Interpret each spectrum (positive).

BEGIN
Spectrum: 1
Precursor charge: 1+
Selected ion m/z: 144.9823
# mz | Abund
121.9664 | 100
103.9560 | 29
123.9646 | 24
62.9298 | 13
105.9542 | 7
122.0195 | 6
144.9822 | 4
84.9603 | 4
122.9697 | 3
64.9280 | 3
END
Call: Reads as inorganic or metal-containing ion. Estimated probability 0.80. RT 2.2 min.

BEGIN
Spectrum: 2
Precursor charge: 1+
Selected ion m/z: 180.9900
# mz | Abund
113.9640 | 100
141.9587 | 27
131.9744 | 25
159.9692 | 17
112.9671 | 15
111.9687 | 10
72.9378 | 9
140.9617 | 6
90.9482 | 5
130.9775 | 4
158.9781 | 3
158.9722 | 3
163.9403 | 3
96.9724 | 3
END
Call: Reads as inorganic or metal-containing ion. Estimated probability 0.80. RT 1.6 min.

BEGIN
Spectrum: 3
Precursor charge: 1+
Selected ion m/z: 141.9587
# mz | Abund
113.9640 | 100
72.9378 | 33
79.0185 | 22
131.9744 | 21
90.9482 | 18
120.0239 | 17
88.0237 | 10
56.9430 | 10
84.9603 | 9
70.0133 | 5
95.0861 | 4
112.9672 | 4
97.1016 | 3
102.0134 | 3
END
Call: Reads as inorganic or metal-containing ion. Estimated probability 0.80. RT 2.0 min.

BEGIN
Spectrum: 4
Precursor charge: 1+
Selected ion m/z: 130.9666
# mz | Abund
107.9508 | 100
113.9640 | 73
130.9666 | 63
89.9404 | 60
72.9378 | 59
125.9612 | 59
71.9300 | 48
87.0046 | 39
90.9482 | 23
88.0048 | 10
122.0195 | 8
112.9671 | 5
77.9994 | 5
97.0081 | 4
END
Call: Likely iron adduct ion: FeC2H5NO2+. Estimated probability 0.97. RT 1.7 min.

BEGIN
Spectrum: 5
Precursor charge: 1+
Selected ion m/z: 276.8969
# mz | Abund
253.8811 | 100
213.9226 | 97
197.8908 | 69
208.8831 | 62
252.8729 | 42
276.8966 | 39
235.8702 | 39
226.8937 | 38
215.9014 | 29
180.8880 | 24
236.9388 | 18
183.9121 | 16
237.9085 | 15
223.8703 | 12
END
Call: Reads as inorganic or metal-containing ion. Estimated probability 0.80. RT 1.6 min.

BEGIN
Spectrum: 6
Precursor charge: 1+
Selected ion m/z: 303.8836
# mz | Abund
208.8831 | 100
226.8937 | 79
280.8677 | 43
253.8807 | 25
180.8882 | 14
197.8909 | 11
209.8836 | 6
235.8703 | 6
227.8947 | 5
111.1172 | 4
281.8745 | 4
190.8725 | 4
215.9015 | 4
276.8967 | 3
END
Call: Reads as inorganic or metal-containing ion. Estimated probability 0.80. RT 2.1 min.

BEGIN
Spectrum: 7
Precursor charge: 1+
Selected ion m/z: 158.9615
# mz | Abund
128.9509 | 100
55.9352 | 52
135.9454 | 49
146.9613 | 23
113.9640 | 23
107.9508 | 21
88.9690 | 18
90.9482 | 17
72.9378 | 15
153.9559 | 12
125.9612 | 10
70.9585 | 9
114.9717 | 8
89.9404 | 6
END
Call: Reads as inorganic or metal-containing ion. Estimated probability 0.80. RT 1.7 min.

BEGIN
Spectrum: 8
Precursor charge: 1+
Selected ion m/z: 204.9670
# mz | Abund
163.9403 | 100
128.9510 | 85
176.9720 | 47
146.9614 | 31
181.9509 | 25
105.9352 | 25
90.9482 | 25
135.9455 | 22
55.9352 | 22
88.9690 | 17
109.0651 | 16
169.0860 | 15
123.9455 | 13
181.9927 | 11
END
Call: Reads as inorganic or metal-containing ion. Estimated probability 0.80. RT 2.2 min.

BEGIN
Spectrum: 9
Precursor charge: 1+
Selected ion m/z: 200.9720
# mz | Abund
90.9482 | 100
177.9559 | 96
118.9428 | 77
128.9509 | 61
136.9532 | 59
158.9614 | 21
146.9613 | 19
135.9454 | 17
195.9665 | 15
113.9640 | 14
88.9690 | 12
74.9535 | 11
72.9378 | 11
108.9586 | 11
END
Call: Reads as inorganic or metal-containing ion. Estimated probability 0.80. RT 2.0 min.

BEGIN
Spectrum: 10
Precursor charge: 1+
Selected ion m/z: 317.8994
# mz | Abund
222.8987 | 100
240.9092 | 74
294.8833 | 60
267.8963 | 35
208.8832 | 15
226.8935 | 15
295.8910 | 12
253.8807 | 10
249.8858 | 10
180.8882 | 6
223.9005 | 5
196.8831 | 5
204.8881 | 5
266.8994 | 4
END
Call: Reads as inorganic or metal-containing ion. Estimated probability 0.80. RT 2.2 min.

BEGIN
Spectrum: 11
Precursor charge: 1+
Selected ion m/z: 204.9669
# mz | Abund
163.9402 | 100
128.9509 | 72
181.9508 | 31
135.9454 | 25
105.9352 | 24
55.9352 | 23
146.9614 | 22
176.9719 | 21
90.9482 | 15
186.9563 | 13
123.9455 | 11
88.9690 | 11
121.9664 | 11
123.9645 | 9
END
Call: Reads as inorganic or metal-containing ion. Estimated probability 0.80. RT 1.8 min.

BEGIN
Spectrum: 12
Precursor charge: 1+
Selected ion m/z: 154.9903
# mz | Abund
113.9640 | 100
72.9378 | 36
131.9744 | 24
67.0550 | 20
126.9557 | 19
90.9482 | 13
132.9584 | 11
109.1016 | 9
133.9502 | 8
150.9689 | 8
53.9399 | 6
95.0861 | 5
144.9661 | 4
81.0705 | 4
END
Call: Likely iron adduct ion: FeC4H7N2O+. Estimated probability 0.94. RT 2.3 min.

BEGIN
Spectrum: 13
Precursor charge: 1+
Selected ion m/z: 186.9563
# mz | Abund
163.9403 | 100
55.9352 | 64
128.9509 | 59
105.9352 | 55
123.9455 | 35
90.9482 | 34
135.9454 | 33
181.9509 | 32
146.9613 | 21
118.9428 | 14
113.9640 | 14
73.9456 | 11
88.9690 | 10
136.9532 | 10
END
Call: Reads as inorganic or metal-containing ion. Estimated probability 0.80. RT 1.9 min.

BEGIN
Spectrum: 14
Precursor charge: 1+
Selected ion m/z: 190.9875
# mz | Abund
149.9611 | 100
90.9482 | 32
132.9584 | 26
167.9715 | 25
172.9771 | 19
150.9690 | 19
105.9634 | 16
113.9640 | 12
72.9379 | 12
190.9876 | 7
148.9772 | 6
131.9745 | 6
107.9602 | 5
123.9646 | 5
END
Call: Reads as inorganic or metal-containing ion. Estimated probability 0.80. RT 1.6 min.

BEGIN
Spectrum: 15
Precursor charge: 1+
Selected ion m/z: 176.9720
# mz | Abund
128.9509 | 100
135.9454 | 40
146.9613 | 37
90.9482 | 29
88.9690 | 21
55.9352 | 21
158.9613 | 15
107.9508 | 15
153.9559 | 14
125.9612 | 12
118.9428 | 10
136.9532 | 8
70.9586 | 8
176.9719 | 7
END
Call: Reads as inorganic or metal-containing ion. Estimated probability 0.80. RT 1.6 min.

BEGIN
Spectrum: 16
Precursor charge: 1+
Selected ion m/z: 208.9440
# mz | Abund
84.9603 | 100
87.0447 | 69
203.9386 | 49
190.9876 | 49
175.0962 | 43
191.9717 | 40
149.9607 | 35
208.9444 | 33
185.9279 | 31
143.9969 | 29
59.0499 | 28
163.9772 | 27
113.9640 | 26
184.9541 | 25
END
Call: Reads as inorganic or metal-containing ion. Estimated probability 0.65. RT 2.2 min.

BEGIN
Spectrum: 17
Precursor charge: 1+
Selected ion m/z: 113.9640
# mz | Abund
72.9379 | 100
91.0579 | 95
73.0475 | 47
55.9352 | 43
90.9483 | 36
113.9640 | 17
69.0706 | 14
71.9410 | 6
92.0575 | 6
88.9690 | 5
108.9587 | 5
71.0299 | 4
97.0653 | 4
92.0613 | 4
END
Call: Likely iron adduct ion: FeC2H4NO+. This scan alone may not settle the call. Estimated probability 0.95. RT 1.7 min.

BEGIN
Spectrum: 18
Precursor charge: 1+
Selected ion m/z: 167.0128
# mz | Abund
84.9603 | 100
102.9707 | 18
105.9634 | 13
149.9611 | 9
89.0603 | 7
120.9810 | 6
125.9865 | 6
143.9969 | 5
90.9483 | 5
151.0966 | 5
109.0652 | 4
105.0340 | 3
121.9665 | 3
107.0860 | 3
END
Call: Reads as inorganic or metal-containing ion. Estimated probability 0.80. RT 1.8 min.

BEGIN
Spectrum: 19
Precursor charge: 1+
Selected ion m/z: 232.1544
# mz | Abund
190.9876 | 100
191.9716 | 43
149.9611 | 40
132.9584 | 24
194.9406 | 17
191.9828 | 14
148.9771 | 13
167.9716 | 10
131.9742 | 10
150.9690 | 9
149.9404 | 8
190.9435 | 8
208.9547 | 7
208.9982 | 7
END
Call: Ion C11H22NO4+, likely [M+NH4]+ of C11H18O4; structure open. Some main peaks are unassigned, so the spectrum may be mixed. RT 2.2 min.

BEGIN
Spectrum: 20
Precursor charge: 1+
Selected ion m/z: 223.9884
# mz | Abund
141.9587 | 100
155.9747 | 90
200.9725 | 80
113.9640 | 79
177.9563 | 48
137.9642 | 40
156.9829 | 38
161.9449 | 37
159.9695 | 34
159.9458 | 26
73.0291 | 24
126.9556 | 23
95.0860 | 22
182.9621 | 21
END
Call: Reads as inorganic or metal-containing ion. Estimated probability 0.80. RT 1.8 min.

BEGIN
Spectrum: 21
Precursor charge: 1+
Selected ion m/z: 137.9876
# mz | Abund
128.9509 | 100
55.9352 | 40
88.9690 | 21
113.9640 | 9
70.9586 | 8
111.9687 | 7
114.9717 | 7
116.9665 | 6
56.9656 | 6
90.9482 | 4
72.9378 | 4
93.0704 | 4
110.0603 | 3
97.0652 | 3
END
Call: Reads as inorganic or metal-containing ion. Estimated probability 0.80. RT 2.0 min.

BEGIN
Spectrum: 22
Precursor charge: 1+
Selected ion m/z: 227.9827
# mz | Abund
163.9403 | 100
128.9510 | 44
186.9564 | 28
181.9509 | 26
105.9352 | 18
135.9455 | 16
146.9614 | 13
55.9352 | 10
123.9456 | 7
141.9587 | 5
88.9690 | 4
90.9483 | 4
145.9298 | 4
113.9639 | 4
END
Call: Reads as inorganic or metal-containing ion. Estimated probability 0.80. RT 1.7 min.

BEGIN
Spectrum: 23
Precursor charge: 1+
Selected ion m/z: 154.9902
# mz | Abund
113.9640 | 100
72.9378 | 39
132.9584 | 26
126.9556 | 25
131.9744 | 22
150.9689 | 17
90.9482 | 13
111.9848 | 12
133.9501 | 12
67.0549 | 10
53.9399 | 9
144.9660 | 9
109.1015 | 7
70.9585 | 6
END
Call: Reads as inorganic or metal-containing ion. Estimated probability 0.80. RT 1.9 min.

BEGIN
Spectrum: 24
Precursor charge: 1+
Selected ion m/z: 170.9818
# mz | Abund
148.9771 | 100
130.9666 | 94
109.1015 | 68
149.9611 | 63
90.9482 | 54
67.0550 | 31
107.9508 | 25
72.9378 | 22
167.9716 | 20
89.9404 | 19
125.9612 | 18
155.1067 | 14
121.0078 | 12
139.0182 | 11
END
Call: Reads as inorganic or metal-containing ion. Estimated probability 0.80. RT 2.2 min.

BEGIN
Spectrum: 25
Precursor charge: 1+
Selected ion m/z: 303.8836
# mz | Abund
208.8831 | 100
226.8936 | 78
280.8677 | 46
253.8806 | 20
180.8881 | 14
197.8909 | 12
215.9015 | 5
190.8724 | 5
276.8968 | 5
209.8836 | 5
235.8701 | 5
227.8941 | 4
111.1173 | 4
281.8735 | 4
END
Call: Reads as inorganic or metal-containing ion. Estimated probability 0.80. RT 1.6 min.

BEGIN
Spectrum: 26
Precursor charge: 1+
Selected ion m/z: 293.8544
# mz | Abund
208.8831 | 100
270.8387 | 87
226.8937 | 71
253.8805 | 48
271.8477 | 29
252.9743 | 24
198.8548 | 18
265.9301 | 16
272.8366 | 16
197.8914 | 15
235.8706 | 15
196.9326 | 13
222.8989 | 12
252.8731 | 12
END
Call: Reads as inorganic or metal-containing ion. Estimated probability 0.80. RT 2.2 min.

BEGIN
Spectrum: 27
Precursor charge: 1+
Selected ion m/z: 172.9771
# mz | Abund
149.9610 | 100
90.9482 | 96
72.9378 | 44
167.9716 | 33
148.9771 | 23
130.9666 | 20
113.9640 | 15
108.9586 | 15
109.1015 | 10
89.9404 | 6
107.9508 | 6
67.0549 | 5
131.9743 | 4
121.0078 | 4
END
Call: Reads as inorganic or metal-containing ion. Estimated probability 0.80. RT 2.0 min.

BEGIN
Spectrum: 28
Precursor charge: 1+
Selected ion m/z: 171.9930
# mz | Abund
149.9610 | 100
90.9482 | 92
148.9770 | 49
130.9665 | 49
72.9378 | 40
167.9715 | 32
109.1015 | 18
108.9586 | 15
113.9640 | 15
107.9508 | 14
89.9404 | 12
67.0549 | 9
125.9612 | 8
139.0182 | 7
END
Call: Reads as inorganic or metal-containing ion. Estimated probability 0.80. RT 2.1 min.

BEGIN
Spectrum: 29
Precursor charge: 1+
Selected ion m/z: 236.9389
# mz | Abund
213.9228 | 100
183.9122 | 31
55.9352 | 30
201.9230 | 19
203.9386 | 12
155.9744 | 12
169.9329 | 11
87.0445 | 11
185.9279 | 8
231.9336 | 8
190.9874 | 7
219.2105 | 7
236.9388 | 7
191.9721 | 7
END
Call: Reads as inorganic or metal-containing ion. Estimated probability 0.80. RT 1.9 min.

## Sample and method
Acquired on: Q Exactive
Study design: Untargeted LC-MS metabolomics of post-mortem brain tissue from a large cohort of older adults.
Run type: blank
Project: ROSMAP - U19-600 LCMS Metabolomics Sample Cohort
Tags: brain
